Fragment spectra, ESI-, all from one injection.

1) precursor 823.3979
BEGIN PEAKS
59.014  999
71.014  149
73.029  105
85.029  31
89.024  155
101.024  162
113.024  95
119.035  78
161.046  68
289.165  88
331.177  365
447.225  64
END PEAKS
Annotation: Tentative composition C38H63O19-. Confidence 0.81. Energy setting: 27.5.
Peak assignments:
- 59.014 = C2H3O2-
- 71.014 = C3H3O2-
- 73.029 = C3H5O2-
- 89.024 = C3H5O3-
- 101.024 = C4H5O3-
- 113.024 = C5H5O3-
- 119.035 = C4H7O4-
- 161.046 = C6H9O5-
- 289.165 = C14H25O6-
- 331.177 = C16H27O7-
- 447.225 = C21H35O10-

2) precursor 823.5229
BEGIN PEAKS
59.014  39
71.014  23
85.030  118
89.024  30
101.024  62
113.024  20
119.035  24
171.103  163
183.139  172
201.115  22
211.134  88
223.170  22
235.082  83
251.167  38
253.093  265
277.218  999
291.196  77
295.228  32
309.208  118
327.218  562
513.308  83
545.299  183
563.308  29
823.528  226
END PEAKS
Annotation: Low-mass fragments fit 171.103 C9H15O3-, 101.024 C4H5O3-, 85.030 C4H5O2-. Energy setting: 27.5.

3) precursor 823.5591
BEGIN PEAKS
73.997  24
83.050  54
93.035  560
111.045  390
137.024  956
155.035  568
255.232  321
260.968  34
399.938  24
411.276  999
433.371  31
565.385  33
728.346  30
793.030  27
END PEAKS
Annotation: Possibly a dimer of the ion at 411.276. Low-mass fragments fit 155.035 C7H7O4-, 111.045 C6H7O2-, 93.035 C6H5O-, 83.050 C5H7O-. Often a marker: 93.035 (phenolate); isomers are possible. Energy setting: 27.5.

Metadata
Species named by the depositors: Coptis chinensis
MS platform: Q Exactive
Study: Reference metabolome of Coptis chinensis, several tissues, redundant spectra removed
